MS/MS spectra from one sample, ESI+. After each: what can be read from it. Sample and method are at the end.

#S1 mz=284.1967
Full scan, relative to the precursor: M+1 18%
239.1392 [1000] "C12H19N2O3+ (loss of C2H7N)"
193.1338 [283] "C11H17N2O+ (loss of C3H9NO2)"
284.1982 [213] "C14H26N3O3+ (precursor)"
206.8199 [110]
76.0178 [100]
160.9890 [100]
73.9893 [99]
259.9787 [97]
200.9736 [95]
68.0649 [94]
73.9774 [92]
61.9599 [83]
Annotation: Best ion formula, uncertain: C14H26N3O3+. A better scan would help confirm this. (p = 0.86). RT 353 s. Energy setting: 35.

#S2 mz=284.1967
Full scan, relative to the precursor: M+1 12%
239.1394 [1000] "C12H19N2O3+ (loss of C2H7N)"
193.1338 [312] "C11H17N2O+ (loss of C3H9NO2)"
136.0624 [141]
57.0708 [102] "C4H9+"
267.1705 [102] "C14H23N2O3+ (loss of NH3)"
279.7046 [100]
109.8465 [96]
88.0764 [93] "C4H10NO+ (loss of C10H16N2O2)"
73.9111 [89]
73.9597 [83]
67.0193 [76]
Annotation: Best ion formula, uncertain: C14H26N3O3+. (p = 0.86). RT 330 s. Energy setting: 35.

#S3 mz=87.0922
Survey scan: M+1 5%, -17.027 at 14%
70.0659 [1000] "C4H8N+ (loss of NH3)"
87.0923 [251] "C4H11N2+ (precursor)"
53.0394 [27]
58.0660 [25]
Annotation: Likely formula C4H10N2 ([M+H]+, ion C4H11N2+). (p = 0.85). RT 335 s. Energy setting: 35.
Chance of each structure for C4H10N2 [M+H]+: 2-methylprop-1-ene-1,1-diamine, CC(C)=C(N)N 0.11 | 1-imino-2-methylpropan-2-amine, CC(C)(N)C=N 0.04 | but-3-ene-1,1-diamine, C=CCC(N)N 0.04 | 2-(methylideneamino)propan-2-amine, C=NC(C)(C)N 0.04 | pyrrolidin-3-amine, NC1CCNC1 0.03 | not listed 0.74

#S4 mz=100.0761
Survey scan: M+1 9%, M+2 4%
100.0761 [1000] "C5H10NO+ (precursor)"
72.0451 [73] "C3H6NO+ (loss of C2H4)"
83.0862 [30]
82.0657 [28] "C5H8N+ (loss of H2O)"
83.0497 [21] "C5H7O+ (loss of NH3)"
58.0295 [17] "C2H4NO+ (loss of C3H6)"
58.0659 [16] "C3H8N+ (loss of C2H2O)"
69.0341 [16] "C4H5O+ (loss of CH5N)"
55.0550 [13] "C4H7+ (loss of CH3NO)"
57.0707 [9] "C4H9+ (loss of HNCO)"
83.0245 [8]
Annotation: Likely formula C5H9NO ([M+H]+, ion C5H10NO+). (p = 0.88). RT 343 s. Energy setting: 35.
Chance of each structure for C5H9NO [M+H]+: Butyl isocyanate, CCCCN=C=O 0.17 | 4-ethylazetidin-2-one, CCC1CC(=O)N1 0.07 | not listed 0.76

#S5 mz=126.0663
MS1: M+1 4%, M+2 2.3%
126.0664 [1000] "C5H8N3O+ (precursor)"
109.0400 [51] "C5H5N2O+ (loss of NH3)"
83.0611 [33] "C4H7N2+ (loss of HNCO)"
108.0560 [18] "C5H6N3+ (loss of H2O)"
Annotation: [M+H]+ of C5H7N3O; best candidate, uncertain: 5-methylcytosine, Cc1cnc(=O)[nH]c1N. Class: Diazines. (p = 0.52). RT 336 s. Energy setting: 35.
Chance of each structure for C5H7N3O [M+H]+: 5-methylcytosine, Cc1cnc(=O)[nH]c1N 0.52 | 1-Methylcytosine, Cn1ccc(N)nc1=O 0.04 | not listed 0.44

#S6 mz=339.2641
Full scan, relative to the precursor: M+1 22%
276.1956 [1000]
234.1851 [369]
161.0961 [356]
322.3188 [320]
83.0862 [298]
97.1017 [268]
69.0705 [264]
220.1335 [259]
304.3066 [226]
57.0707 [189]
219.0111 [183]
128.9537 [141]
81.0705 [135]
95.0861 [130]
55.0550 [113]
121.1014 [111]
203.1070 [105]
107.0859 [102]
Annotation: By mass alone: 161.0961 C11H13O+, 121.1014 C9H13+, 107.0859 C8H11+, 97.1017 C7H13+, 95.0861 C7H11+, 83.0862 C6H11+, 81.0705 C6H9+, 69.0705 C5H9+. RT 330 s. Energy setting: 35.

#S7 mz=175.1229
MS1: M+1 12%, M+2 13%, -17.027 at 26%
175.1231 [1000] "C11H15N2+ (precursor)"
160.0995 [58] "C10H12N2+•"
146.0839 [22] "C9H10N2+•"
67.9730 [16]
95.8797 [15]
61.0133 [15]
119.0759 [15]
67.9911 [14]
Annotation: Best ion formula, uncertain: C11H15N2+. (p = 0.71). RT 339 s. Energy setting: 35.
Chance of each structure for C11H14N2 [M+H]+: 3-ethyl-1-methylindol-2-amine, CCc1c(N)n(C)c2ccccc12 0.17 | not listed 0.83

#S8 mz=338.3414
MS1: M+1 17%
338.3416 [1000] "C22H44NO+ (precursor)"
69.0706 [369] "C5H9+"
83.0862 [350] "C6H11+"
321.3157 [262] "C22H41O+ (loss of NH3)"
97.1017 [258] "C7H13+"
57.0707 [238] "C4H9+"
81.0705 [188] "C6H9+"
71.0863 [174] "C5H11+"
95.0861 [171] "C7H11+"
303.3045 [162] "C22H39+ (loss of H2O + NH3)"
111.1172 [157] "C8H15+"
55.0550 [117] "C4H7+"
109.1016 [113] "C8H13+"
121.1015 [105] "C9H13+"
135.1170 [105] "C10H15+"
100.0761 [98] "C5H10NO+"
114.0917 [95] "C6H12NO+"
85.1019 [93] "C6H13+"
Annotation: Likely formula C22H43NO ([M+H]+, ion C22H44NO+). Class: Fatty Acyls. (p = 0.94). RT 335 s. Energy setting: 35.

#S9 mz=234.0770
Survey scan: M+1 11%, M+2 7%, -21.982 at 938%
234.0771 [1000] "C7H17NNaO4S+ (precursor)"
144.9931 [765] "C3H6NaO3S+ (loss of C4H11NO)"
112.0736 [204] "C4H11NNaO+ (loss of C3H6O3S)"
187.8829 [77]
178.1227 [65]
210.8986 [64]
186.0196 [45]
163.0035 [35] "C3H8NaO4S+ (loss of C4H9N)"
Annotation: [M+Na]+ of C7H17NO4S; best candidate, uncertain: C[N+](C)(CCO)CCCS(=O)(=O)[O-]. Class: Organic sulfonic acids and derivatives. (p = 0.54). RT 345 s. Energy setting: 35.
Chance of each structure for C7H17NO4S [M+Na]+: C[N+](C)(CCO)CCCS(=O)(=O)[O-] 0.54 | not listed 0.46

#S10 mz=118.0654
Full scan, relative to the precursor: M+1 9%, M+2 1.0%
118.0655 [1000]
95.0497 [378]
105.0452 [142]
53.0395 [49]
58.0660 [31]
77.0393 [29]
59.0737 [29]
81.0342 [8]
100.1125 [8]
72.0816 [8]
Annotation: Best ion formula, uncertain: C8H8N+. RT 348 s. Energy setting: 35.

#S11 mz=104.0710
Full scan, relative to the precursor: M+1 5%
86.0607 [1000] "C4H8NO+ (loss of H2O)"
104.0710 [791] "C4H10NO2+ (precursor)"
57.0343 [297] "C3H5O+ (loss of CH5NO)"
58.0659 [100] "C3H8N+ (loss of CH2O2)"
70.9081 [38]
Annotation: [M+H]+ of C4H9NO2, probably 3-aminoisobutanoic acid, CC(CN)C(=O)O. (p = 0.80). RT 333 s. Energy setting: 35.
Chance of each structure for C4H9NO2 [M+H]+: 3-aminoisobutanoic acid, CC(CN)C(=O)O 0.80 | not listed 0.20

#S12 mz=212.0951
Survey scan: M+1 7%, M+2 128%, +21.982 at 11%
212.0952 [1000] "C7H18NO4S+ (precursor)"
90.0919 [104] "C4H12NO+ (loss of C3H6O3S)"
123.0113 [79] "C3H7O3S+ (loss of C4H11NO)"
72.0815 [51] "C4H10N+ (loss of C3H8O4S)"
168.0689 [32] "C5H14NO3S+ (loss of C2H4O)"
59.0499 [11] "C3H7O+ (loss of C4H11NO3S)"
58.0659 [8] "C3H8N+ (loss of C4H10O4S)"
Annotation: Ion formula C7H18NO4S+; adduct and structure open. Class: Organic sulfonic acids and derivatives. (p = 1.00). RT 353 s. Energy setting: 35.
Chance of each structure for C7H17NO4S [M+H]+: C[N+](C)(CCO)CCCS(=O)(=O)[O-] 0.30 | not listed 0.70

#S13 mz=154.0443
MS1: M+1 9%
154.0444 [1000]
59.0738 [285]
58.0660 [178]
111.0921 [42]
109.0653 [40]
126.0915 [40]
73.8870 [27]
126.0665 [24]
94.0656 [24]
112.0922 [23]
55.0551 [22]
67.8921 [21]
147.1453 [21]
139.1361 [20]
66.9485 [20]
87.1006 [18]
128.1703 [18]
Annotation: By mass alone: 109.0653 C7H9O+, 94.0656 C6H8N+. RT 328 s. Energy setting: 35.

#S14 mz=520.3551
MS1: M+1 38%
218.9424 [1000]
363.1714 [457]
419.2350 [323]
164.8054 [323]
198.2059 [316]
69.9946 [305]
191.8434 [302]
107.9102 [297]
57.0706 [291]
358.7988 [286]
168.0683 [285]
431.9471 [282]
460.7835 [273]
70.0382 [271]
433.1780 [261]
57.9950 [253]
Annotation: Best ion formula, uncertain: C30H51NO4P+. A better scan would help confirm this. Much of the strong signal is not assigned to this ion. RT 339 s. Energy setting: 35.

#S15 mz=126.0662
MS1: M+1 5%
126.0664 [1000] "C5H8N3O+ (precursor)"
109.0400 [46] "C5H5N2O+ (loss of NH3)"
83.0610 [33] "C4H7N2+ (loss of HNCO)"
108.0560 [21] "C5H6N3+ (loss of H2O)"
Annotation: [M+H]+ of C5H7N3O; best candidate, uncertain: 5-methylcytosine, Cc1cnc(=O)[nH]c1N. Class: Diazines. (p = 0.52). RT 347 s. Energy setting: 35.
Chance of each structure for C5H7N3O [M+H]+: 5-methylcytosine, Cc1cnc(=O)[nH]c1N 0.52 | 1-Methylcytosine, Cn1ccc(N)nc1=O 0.04 | not listed 0.44

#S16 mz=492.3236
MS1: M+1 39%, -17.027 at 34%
251.0468 [1000] "C12H12O4P+"
363.1719 [922] "C20H28O4P+ (loss of C8H19N)"
307.1089 [649]
419.2346 [623] "C24H36O4P+ (loss of C4H11N)"
475.2970 [468] "C28H44O4P+ (loss of NH3)"
251.0600 [169]
209.1755 [147]
301.1852 [135]
70.8966 [133]
426.7489 [130]
129.9391 [128]
290.9922 [124]
304.0307 [116]
313.8654 [115]
439.8163 [114]
57.0706 [113] "C4H9+"
73.8885 [112]
Annotation: Likely formula C28H43O4P ([M+NH4]+, ion C28H47NO4P+). Class: Organic phosphoric acids and derivatives. (p = 0.79). RT 349 s. Energy setting: 35.
Chance of each structure for C28H43O4P [M+NH4]+: bis(2,4-ditert-butylphenyl) hydrogen phosphate, CC(C)(C)c1ccc(OP(=O)(O)Oc2ccc(C(C)(C)C)cc2C(C)(C)C)c(C(C)(C)C)c1 0.49 | bis(2,6-ditert-butylphenyl) hydrogen phosphate, CC(C)(C)c1cccc(C(C)(C)C)c1OP(=O)(O)Oc1c(C(C)(C)C)cccc1C(C)(C)C 0.03 | CC(C)(C)CC(C)(C)c1ccc(OP(=O)(O)Oc2ccc(C(C)(C)CC(C)(C)C)cc2)cc1 0.03 | not listed 0.45

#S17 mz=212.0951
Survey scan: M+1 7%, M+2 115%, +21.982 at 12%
212.0953 [1000] "C7H18NO4S+ (precursor)"
90.0920 [99] "C4H12NO+ (loss of C3H6O3S)"
123.0114 [83] "C3H7O3S+ (loss of C4H11NO)"
72.0816 [50] "C4H10N+ (loss of C3H8O4S)"
168.0691 [33] "C5H14NO3S+ (loss of C2H4O)"
58.0660 [9] "C3H8N+ (loss of C4H10O4S)"
59.0499 [7] "C3H7O+ (loss of C4H11NO3S)"
88.0762 [6] "C4H10NO+ (loss of C3H8O3S)"
Annotation: Ion formula C7H18NO4S+; adduct and structure open. Class: Organic sulfonic acids and derivatives. (p = 1.00). RT 328 s. Energy setting: 35.
Chance of each structure for C7H17NO4S [M+H]+: C[N+](C)(CCO)CCCS(=O)(=O)[O-] 0.30 | not listed 0.70

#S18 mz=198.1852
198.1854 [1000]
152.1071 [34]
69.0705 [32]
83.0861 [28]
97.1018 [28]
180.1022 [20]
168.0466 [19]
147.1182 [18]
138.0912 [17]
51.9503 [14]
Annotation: Best ion formula, uncertain: C12H24NO+. The spectrum may be mixed. RT 326 s. Energy setting: 35.

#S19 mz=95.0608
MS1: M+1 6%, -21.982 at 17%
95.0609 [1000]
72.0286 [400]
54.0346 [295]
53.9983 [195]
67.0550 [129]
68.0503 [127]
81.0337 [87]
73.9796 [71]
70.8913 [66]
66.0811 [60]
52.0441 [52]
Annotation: Mass differences fit HCN to 68.0503. RT 345 s. Energy setting: 35.

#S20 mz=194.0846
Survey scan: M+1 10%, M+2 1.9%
194.0847 [1000] "C7H16NO3S+ (precursor)"
72.0815 [680] "C4H10N+ (loss of C3H6O3S)"
123.0113 [231] "C3H7O3S+ (loss of C4H9N)"
147.0806 [153]
135.0442 [113]
71.0737 [72]
141.0215 [44]
58.0659 [31] "C3H8N+ (loss of C4H8O3S)"
59.0499 [18]
91.0548 [15]
164.0375 [15]
Annotation: Best ion formula, uncertain: C7H16NO3S+. (p = 0.77). RT 331 s. Energy setting: 35.

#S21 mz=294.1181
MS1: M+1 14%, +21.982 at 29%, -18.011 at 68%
138.0551 [1000] "C7H8NO2+ (loss of C4H12O6)"
221.1171 [918]
85.0290 [465] "C4H5O2+"
186.0764 [285] "C8H12NO4+ (loss of C3H8O4)"
165.0551 [285] "C9H9O3+ (loss of C2H11NO5)"
128.9533 [271]
136.0621 [238]
175.1118 [226]
277.1801 [225]
126.0553 [224] "C6H8NO2+ (loss of C5H12O6)"
168.0658 [218] "C8H10NO3+ (loss of C3H10O5)"
144.0656 [214] "C6H10NO3+ (loss of C5H10O5)"
276.1082 [183] "C11H18NO7+ (loss of H2O)"
57.0707 [178] "C4H9+"
272.2654 [158]
225.9600 [131]
167.9204 [128]
106.9924 [126]
Annotation: [M+H]+ of C11H19NO8; a weak lead is N-Acetylmuramic Acid, CC(=O)NC1C(O)OC(CO)C(O)C1OC(C)C(=O)O or something close to it. Class: Organooxygen compounds. (p = 0.57). RT 336 s. Energy setting: 35.
Chance of each structure for C11H19NO8 [M+H]+: N-Acetylmuramic Acid, CC(=O)NC1C(O)OC(CO)C(O)C1OC(C)C(=O)O 0.37 | 2-Acetamido-4-O-(1-carboxyethyl)-2-deoxyglucose, CC(=O)NC1C(O)OC(CO)C(OC(C)C(=O)O)C1O 0.05 | not listed 0.58

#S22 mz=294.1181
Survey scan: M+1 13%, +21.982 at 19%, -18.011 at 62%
138.0550 [1000] "C7H8NO2+ (loss of C4H12O6)"
215.1412 [689]
221.1174 [452]
168.0657 [349] "C8H10NO3+ (loss of C3H10O5)"
186.0762 [323] "C8H12NO4+ (loss of C3H8O4)"
144.0657 [216] "C6H10NO3+ (loss of C5H10O5)"
126.0550 [198] "C6H8NO2+ (loss of C5H12O6)"
276.1082 [197] "C11H18NO7+ (loss of H2O)"
85.0290 [186] "C4H5O2+"
277.1799 [98]
96.0447 [97] "C5H6NO+ (loss of C6H14O7)"
215.1538 [96]
234.0770 [81]
268.8654 [74]
165.0545 [71] "C9H9O3+ (loss of C2H11NO5)"
230.8838 [67]
104.8584 [64]
279.1963 [64]
Annotation: [M+H]+ of C11H19NO8; best candidate, uncertain: N-Acetylmuramic Acid, CC(=O)NC1C(O)OC(CO)C(O)C1OC(C)C(=O)O. Class: Organooxygen compounds. (p = 0.56). RT 352 s. Energy setting: 35.
Chance of each structure for C11H19NO8 [M+H]+: N-Acetylmuramic Acid, CC(=O)NC1C(O)OC(CO)C(O)C1OC(C)C(=O)O 0.62 | CC(=O)NC1C(O)OC(CO)C(O)C1OCCC(=O)O 0.06 | 2-Acetamido-4-O-(1-carboxyethyl)-2-deoxyglucose, CC(=O)NC1C(O)OC(CO)C(OC(C)C(=O)O)C1O 0.05 | CC(=O)NC1C(O)OC(CO)C(O)C1OC(=O)C(C)O 0.05 | not listed 0.22

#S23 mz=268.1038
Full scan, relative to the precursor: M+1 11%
136.0618 [1000] "C5H6N5+ (loss of C5H8O4)"
268.1039 [214] "C10H14N5O4+ (precursor)"
Annotation: Ion formula C10H14N5O4+; adduct and structure open. A better scan would help confirm this. (p = 0.98). RT 347 s. Energy setting: 35.
Chance of each structure for C10H13N5O4 [M+H]+: Adenosine, Nc1ncnc2c1ncn2C1OC(CO)C(O)C1O 0.27 | 2-(hydroxymethyl)-5-(2-imino-1H-purin-9-yl)oxolane-3,4-diol, N=c1nc2c(c[nH]1)ncn2C1OC(CO)C(O)C1O 0.07 | 2-(6-aminopurin-9-yl)-5-methoxyoxolane-3,4-diol, COC1OC(n2cnc3c(N)ncnc32)C(O)C1O 0.05 | not listed 0.61

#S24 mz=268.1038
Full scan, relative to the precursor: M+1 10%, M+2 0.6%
136.0619 [1000] "C5H6N5+ (loss of C5H8O4)"
268.1040 [207] "C10H14N5O4+ (precursor)"
Annotation: Ion formula C10H14N5O4+; adduct and structure open. A better scan would help confirm this. (p = 0.94). RT 336 s. Energy setting: 35.
Chance of each structure for C10H13N5O4 [M+H]+: 2-(6-aminopurin-9-yl)-5-methoxyoxolane-3,4-diol, COC1OC(n2cnc3c(N)ncnc32)C(O)C1O 0.11 | Adenosine, Nc1ncnc2c1ncn2C1OC(CO)C(O)C1O 0.06 | 2-(hydroxymethyl)-5-(2-imino-1H-purin-9-yl)oxolane-3,4-diol, N=c1nc2c(c[nH]1)ncn2C1OC(CO)C(O)C1O 0.05 | not listed 0.78

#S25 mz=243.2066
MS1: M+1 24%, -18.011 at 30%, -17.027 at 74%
226.1800 [1000] "C13H24NO2+ (loss of NH3)"
180.1751 [292] "C12H22N+ (loss of CH5NO2)"
243.2066 [202] "C13H27N2O2+ (precursor)"
163.1484 [154] "C12H19+ (loss of CH8N2O2)"
95.0864 [141] "C7H11+ (loss of C6H16N2O2)"
79.0780 [106]
73.9234 [88]
98.9153 [84]
Annotation: Likely formula C13H26N2O2 ([M+H]+, ion C13H27N2O2+). Class: Fatty Acyls. (p = 0.85). RT 338 s. Energy setting: 35.
Chance of each structure for C13H26N2O2 [M+H]+: tridecanediamide, NC(=O)CCCCCCCCCCCC(N)=O 0.21 | not listed 0.79

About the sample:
Acquired on: Q Exactive
Study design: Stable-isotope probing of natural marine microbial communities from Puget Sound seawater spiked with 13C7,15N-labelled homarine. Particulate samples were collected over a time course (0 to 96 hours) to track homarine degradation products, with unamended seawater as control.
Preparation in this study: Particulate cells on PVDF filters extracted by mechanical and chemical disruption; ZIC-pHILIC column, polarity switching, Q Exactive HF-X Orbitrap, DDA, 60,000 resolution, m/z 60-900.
Method: HILIC positive mode DDA
Run type: standard
Material: standard mix of compounds in water
Run details: sample source: Standards
Study: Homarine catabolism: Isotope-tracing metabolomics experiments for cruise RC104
